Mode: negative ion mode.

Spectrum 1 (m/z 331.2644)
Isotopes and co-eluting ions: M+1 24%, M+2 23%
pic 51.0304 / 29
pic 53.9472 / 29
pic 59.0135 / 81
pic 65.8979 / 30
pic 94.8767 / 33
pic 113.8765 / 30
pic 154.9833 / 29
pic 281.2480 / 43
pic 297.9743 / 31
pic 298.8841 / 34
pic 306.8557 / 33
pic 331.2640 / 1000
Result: Tentative composition C22H35O2-. tR 11.5 min. Collision energy 35.

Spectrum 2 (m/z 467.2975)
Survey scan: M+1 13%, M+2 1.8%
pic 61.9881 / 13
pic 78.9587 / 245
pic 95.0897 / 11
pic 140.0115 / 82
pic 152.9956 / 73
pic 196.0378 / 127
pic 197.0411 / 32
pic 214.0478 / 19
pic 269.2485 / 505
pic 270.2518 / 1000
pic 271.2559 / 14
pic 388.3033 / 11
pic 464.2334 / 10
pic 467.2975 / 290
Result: Ion formula C22H45NO7P-; adduct and structure open. What was isolated is the M+1 isotope of that ion. tR 11.5 min. Collision energy 35.

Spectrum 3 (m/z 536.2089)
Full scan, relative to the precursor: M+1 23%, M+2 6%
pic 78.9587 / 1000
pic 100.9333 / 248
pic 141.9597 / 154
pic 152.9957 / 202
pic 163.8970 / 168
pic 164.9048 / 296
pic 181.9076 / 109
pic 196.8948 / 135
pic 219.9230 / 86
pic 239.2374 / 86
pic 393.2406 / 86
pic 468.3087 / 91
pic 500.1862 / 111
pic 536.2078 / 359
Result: Losses from the precursor: 2 H2O to 500.1862. Candidate ion formulas, none certain: C23H39NO9PS- (score 0.10, explains 45%). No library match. tR 11.5 min. Collision energy 35.

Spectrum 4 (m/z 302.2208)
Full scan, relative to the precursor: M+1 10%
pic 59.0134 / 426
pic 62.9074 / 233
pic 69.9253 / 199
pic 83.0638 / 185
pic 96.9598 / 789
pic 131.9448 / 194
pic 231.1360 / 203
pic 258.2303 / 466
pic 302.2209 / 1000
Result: Ion formula C20H29O2-; adduct and structure open. What was isolated is the M+1 isotope of that ion. tR 11.5 min. Collision energy 35.

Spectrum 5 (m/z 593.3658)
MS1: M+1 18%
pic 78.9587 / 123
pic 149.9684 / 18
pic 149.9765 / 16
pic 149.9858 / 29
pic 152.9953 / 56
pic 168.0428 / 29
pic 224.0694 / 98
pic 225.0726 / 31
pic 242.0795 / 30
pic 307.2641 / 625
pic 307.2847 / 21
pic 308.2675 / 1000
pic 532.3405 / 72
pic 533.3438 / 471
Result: Ion formula C29H55NO9P-; adduct and structure open. What was isolated is the M+1 isotope of that ion. tR 11.5 min. Collision energy 35.

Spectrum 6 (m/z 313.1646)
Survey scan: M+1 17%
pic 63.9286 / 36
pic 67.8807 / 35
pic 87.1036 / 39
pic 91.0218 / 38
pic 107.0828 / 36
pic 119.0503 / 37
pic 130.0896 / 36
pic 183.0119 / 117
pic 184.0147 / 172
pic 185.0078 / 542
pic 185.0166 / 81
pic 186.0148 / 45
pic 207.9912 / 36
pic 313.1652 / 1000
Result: Tentative composition C17H27O3S-. What was isolated is the M+2 isotope of that ion. tR 11.5 min. Collision energy 35.

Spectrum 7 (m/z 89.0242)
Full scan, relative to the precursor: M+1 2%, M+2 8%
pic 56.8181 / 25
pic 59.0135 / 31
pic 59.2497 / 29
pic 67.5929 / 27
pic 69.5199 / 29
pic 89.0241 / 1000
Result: Tentative composition C3H5O3-. A better scan would help confirm this. tR 11.4 min. Collision energy 35.

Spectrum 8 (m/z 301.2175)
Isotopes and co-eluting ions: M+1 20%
pic 54.0727 / 35
pic 59.0135 / 566 <C2H3O2->
pic 78.9588 / 110
pic 83.0499 / 64 <C5H7O->
pic 123.9565 / 39
pic 133.1462 / 43
pic 177.0916 / 44 <C11H13O2->
pic 203.1802 / 195 <C15H23->
pic 223.1705 / 46 <C14H23O2->
pic 223.8424 / 54
pic 255.2330 / 85
pic 257.2274 / 559 <C19H29->
pic 291.7380 / 37
pic 301.2171 / 1000 <C20H29O2- (precursor)>
Result: Probably FA 20:5, C20H30O2, as [M-H]-. tR 11.5 min. Collision energy 35.

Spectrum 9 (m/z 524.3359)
pic 78.9587 / 357 <O3P->
pic 96.9693 / 34
pic 152.9955 / 1000 <C3H6O5P->
pic 153.9988 / 15
pic 168.0430 / 24
pic 171.0058 / 29
pic 224.0691 / 31
pic 239.2377 / 38
pic 283.2635 / 17
pic 437.2672 / 242 <C21H42O7P->
pic 464.3143 / 141 <C23H47NO6P->
Result: Tentative composition C25H51NO8P-. Class: Glycerophospholipids. The spectrum may be mixed. tR 11.5 min. Collision energy 35.

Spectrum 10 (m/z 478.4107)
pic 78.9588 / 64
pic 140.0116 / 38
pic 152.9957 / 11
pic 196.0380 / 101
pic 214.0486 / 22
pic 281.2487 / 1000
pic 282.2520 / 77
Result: Candidate ion formulas, none certain: C26H56NO6- (score 0.46, explains 9%). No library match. The spectrum may be mixed. tR 11.4 min. Collision energy 35.

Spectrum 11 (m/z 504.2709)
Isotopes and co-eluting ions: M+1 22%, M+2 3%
pic 78.9588 / 490 <O3P->
pic 122.0009 / 18
pic 140.0116 / 278
pic 152.9957 / 29
pic 196.0378 / 386
pic 237.2227 / 20
pic 239.2379 / 270 <C16H31O->
pic 307.2641 / 181 <C20H35O2->
pic 375.2305 / 48 <C19H36O5P->
pic 436.2832 / 1000 <C21H43NO6P->
pic 437.2866 / 25
pic 504.2693 / 23 <C22H44NNaO8P- (precursor)>
Result: Probably LPE O-16:1, C21H44NO6P, as [M-H+HCOONa]-. Another ion of the same compound would help confirm this. tR 11.5 min. Collision energy 35.

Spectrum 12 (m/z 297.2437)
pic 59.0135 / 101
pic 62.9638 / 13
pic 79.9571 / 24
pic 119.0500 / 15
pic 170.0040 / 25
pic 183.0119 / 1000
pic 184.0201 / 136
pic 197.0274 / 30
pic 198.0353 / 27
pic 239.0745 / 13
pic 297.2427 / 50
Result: Ion C18H33O3-, likely [M-H]- of C18H34O3; structure open. The spectrum may be mixed. tR 11.4 min. Collision energy 35.

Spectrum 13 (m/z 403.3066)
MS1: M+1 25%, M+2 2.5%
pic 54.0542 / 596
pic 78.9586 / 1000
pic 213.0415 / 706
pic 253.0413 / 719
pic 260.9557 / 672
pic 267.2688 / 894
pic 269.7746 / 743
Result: Tentative composition C22H43O6-. Some main peaks are unassigned, so the spectrum may be mixed. tR 11.4 min. Collision energy 35.

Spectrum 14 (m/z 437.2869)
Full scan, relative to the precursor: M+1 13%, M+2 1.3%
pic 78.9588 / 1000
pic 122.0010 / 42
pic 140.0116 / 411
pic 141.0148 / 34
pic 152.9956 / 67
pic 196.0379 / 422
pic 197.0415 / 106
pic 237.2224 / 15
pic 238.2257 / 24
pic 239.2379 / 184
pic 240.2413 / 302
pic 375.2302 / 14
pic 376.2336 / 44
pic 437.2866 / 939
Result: Ion formula C21H43NO6P-; adduct and structure open. What was isolated is the M+1 isotope of that ion. tR 11.4 min. Collision energy 35.

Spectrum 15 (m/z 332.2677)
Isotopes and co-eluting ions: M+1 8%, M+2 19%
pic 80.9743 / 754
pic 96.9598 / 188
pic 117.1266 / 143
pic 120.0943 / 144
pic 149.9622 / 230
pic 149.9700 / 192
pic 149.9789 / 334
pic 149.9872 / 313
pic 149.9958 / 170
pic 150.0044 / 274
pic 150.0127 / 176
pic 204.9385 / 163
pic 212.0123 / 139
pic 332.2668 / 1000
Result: Tentative composition C22H35O2-. What was isolated is the M+1 isotope of that ion. tR 11.5 min. Collision energy 35.

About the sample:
Source: Homo sapiens
MS platform: Thermo Fusion Tribrid Orbitrap
Material: colon biopsy
Clinical group: ulcerative colitis
Treatment: before FMT-AID
Run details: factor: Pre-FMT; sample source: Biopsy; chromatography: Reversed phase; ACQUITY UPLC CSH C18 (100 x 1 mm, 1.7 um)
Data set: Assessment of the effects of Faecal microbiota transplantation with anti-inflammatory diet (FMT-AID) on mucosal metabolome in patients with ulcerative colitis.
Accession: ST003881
